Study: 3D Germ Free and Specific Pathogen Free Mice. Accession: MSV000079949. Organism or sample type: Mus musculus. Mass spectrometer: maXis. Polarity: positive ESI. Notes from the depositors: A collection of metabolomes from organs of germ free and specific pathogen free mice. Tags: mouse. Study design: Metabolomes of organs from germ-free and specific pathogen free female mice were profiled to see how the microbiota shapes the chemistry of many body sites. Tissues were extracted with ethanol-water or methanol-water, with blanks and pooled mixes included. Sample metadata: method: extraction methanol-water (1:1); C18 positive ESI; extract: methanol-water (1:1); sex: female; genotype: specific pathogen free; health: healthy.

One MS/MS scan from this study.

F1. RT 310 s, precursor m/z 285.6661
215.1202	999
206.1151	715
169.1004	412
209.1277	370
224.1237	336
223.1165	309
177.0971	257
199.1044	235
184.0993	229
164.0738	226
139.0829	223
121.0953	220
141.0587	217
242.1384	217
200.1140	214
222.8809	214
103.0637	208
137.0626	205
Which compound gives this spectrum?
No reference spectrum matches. No confident formula.
